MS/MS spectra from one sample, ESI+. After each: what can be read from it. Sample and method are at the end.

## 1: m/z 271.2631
strong (>30%): 271.263 [precursor]
medium (5-30%): 89.060 103.076 [C5H11O2+] 83.086 [C6H11+] 85.101 [C6H13+] 81.070 [C6H9+] 97.101 [C7H13+] 95.086 [C7H11+] 71.086 [C5H11+] 93.070 [C7H9+]
weak (<5%): 125.096 [C8H13O+] 121.103 153.128 135.116 [C10H15+] 69.070 [C5H9+] 226.252 111.080 [C7H11O+] 109.102 [C8H13+] 201.184 [C12H25O2+]
ID: Likely formula C17H34O2 ([M+H]+, ion C17H35O2+). It comes off at 16.6 min.
Possible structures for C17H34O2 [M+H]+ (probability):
- FA 17:0, CCCCCCCCCCCCCCCCC(=O)O: 0.21
- Ethyl pentadecanoate, CCCCCCCCCCCCCCC(=O)OCC: 0.08
- none of these: 0.71

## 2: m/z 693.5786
strong (>30%): 115.087 [C5H11N2O+] 112.076 [C6H10NO+] 693.576 [precursor] 175.108 [C7H15N2O3+]
medium (5-30%): 649.550 [C39H73N2O5+] 70.065 [C4H8N+] 411.322 [C23H43N2O4+] 351.300 [C21H39N2O2+] 116.071 [C5H10NO2+] 650.553 129.102 [C6H13N2O+] 116.090 333.291 [C21H37N2O+] 113.072 412.324
weak (<5%): 352.302
ID: Tentative composition C41H77N2O6+. This scan alone may not settle the call. It comes off at 20.6 min.

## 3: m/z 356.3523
strong (>30%): 356.352 [precursor] 314.343 [C20H44NO+]
medium (5-30%): 315.344 296.333 338.342 [C22H44NO+]
weak (<5%): 87.044 [C4H7O2+]
ID: Likely formula C22H45NO2 ([M+H]+, ion C22H46NO2+). It comes off at 17.0 min.

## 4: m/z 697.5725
strong (>30%): 119.085 [C9H11+] 115.086 [C5H11N2O+] 697.572 [precursor]
medium (5-30%): 519.366 135.080 [C9H11O+] 239.237 [C16H31O+] 385.294 [C22H41O5+] 653.439 116.071 [C5H10NO2+] 70.065 [C4H8N+] 129.054 [C6H9O3+] 95.086 [C7H11+] 107.086 [C8H11+] 120.089 111.044 [C6H7O2+] 109.101 [C8H13+] 112.075 [C6H10NO+] 83.086 [C6H11+] 133.065 [C9H9O+]
ID: Likely formula C40H76N2O7 ([M+H]+, ion C40H77N2O7+). This scan alone may not settle the call. It comes off at 19.1 min.

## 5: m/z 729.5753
strong (>30%): 729.574 [precursor]
medium (5-30%): 433.305 151.084 [C6H12N2NaO+] 434.308
weak (<5%): 197.090 [C7H14N2NaO3+]
ID: Likely formula C42H78N2O6 ([M+Na]+, ion C42H78N2NaO6+). It comes off at 21.6 min.

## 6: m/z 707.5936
strong (>30%): 112.076 [C6H10NO+] 175.108 [C7H15N2O3+] 707.593 [precursor] 115.087 [C5H11N2O+] 411.322 [C23H43N2O4+]
medium (5-30%): 70.065 [C4H8N+] 129.103 [C6H13N2O+] 663.565 [C40H75N2O5+] 412.325 351.301 [C21H39N2O2+] 429.330 [C23H45N2O5+] 113.079 176.110
weak (<5%): 393.311 [C23H41N2O3+]
ID: Likely formula C42H78N2O6 ([M+H]+, ion C42H79N2O6+). It comes off at 21.6 min.

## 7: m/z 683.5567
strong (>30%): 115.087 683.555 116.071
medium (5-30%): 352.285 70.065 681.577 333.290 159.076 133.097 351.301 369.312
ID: Low-mass fragments fit 159.076 C6H11N2O3+, 133.097 C5H13N2O2+, 116.071 C5H10NO2+, 115.087 C5H11N2O+, 70.065 C4H8N+. Tentative formulas, best first: C39H75N2O7+ (score 0.35, explains 91%). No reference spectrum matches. It comes off at 16.5 min.

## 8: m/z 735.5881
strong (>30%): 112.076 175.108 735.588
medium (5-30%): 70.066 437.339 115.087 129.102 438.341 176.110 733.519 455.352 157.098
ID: Tentative formulas, best first: C43H79N2O7+ (score 0.56, explains 84%). If C43H79N2O7+: fragments: 437.339 C25H45N2O4+, 175.108 C7H15N2O3+, 157.098 C7H13N2O2+, 129.102 C6H13N2O+, 115.087 C5H11N2O+, 112.076 C6H10NO+, 70.066 C4H8N+. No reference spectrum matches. It comes off at 19.7 min.

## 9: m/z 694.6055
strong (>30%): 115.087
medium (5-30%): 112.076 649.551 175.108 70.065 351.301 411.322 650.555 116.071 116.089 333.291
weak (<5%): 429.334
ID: Low-mass fragments fit 116.071 C5H10NO2+, 115.087 C5H11N2O+, 112.076 C6H10NO+, 70.065 C4H8N+. No confident formula. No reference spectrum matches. It comes off at 20.6 min.

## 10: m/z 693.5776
strong (>30%): 115.087 [C5H11N2O+] 693.577 [precursor] 98.060 [C5H8NO+]
medium (5-30%): 161.092 [C6H13N2O3+] 70.065 [C4H8N+] 397.306 [C22H41N2O4+] 116.071 [C5H10NO2+] 378.301 [C23H40NO3+] 133.097 [C5H13N2O2+] 379.302 116.090 159.076 [C6H11N2O3+]
weak (<5%): 398.307 143.081 [C6H11N2O2+] 147.114 [C6H15N2O2+] 377.318 415.316 [C22H43N2O5+]
ID: Likely formula C41H76N2O6 ([M+H]+, ion C41H77N2O6+). It comes off at 21.4 min.

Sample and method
Source: Burkholderia
Instrument: impact
Sample: medium: LB; strain: Burkholderia cenocepacia K56-2; time: 48 h; extract: ethyl acetate
Dataset: Burkholderia trimethoprim LB
